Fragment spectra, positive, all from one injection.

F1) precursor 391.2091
above 50% of base peak: [230.1396 [C11H20NO4+]]
20-50%: [207.1012 [C12H15O3+] / 212.1285 [C11H18NO3+] / 216.1231 [C10H18NO4+] / 307.1668 [C16H23N2O4+ (CH8O4 lost)] / 355.1873 [C17H27N2O6+ (2 H2O lost)]]
5-20%: [116.0711 [C5H10NO2+] / 150.0917 [C9H12NO+] / 164.1081 [C10H14NO+] / 182.1179 [C10H16NO2+] / 190.0495 [C10H8NO3+] / 198.1128 [C10H16NO3+] / 203.0555 [C8H11O6+] / 213.0695 [C17H9+] / 225.1110 / 231.1422 / 242.1039 / 309.1772 / 337.1772 [C17H25N2O5+ (3 H2O lost)] / 339.1917 / 357.2043 / 373.1967 [C17H29N2O7+ (H2O lost)]]
below 5%: [186.9651 / 210.1109 / 248.1489 [C11H22NO5+] / 258.1319 / 310.1817 / 356.1951]
Result: Ion C17H31N2O8+, likely [M+H]+ of C17H30N2O8; structure open. Likely class: Carboxylic acids and derivatives. (p = 0.89). Retention 1.3 min.
Structure candidates for C17H30N2O8 [M+H]+, most likely first: CC(C)CC(NCC(=O)C(O)C(O)C(O)CO)C(=O)N1CCCC1C(=O)O (in silico), p=17%; CCC(C)C(NCC(=O)C(O)C(O)C(O)CO)C(=O)N1CCCC1C(=O)O (in silico), p=3%; other, p=80%

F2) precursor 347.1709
above 50% of base peak: [167.1069 [C10H15O2+] / 224.0928]
20-50%: [121.1016 [C9H13+] / 139.1122 [C9H15O+] / 206.0827]
5-20%: [83.0496 [C5H7O+] / 85.0297 / 95.0875 / 97.0284 [C5H5O2+] / 107.0875 / 111.0448 [C6H7O2+] / 120.0448 / 125.0960 [C8H13O+] / 127.0405 / 137.0961 [C9H13O+] / 145.0476 / 149.0955 [C10H13O+] / 168.1089 / 203.0518 / 331.1276]
below 5%: [185.1170 [C10H17O3+] / 190.0503 / 332.1205]
Result: Tentative composition C16H27O8+. (p = 0.86). Retention 1.3 min.

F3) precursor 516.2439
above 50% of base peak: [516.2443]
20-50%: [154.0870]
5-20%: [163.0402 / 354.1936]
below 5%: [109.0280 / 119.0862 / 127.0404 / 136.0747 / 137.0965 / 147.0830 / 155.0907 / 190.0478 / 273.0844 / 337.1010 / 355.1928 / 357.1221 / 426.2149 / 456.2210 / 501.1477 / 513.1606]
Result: Low-mass fragments fit 154.0870 C8H12NO2+, 137.0965 C9H13O+, 119.0862 C9H11+. Retention 1.4 min.

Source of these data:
Source given for the study: food metagenome
Mass spectrometer: maXis
Preparation in this study: Food samples extracted following Global FoodOmics protocol; analysed by untargeted LC-MS/MS on a maXis qTOF instrument; injection volume and dilution vary.
Material: raw honey, wild
Method: dilution 1x
Dataset: GFOP - subsets - Qemistree
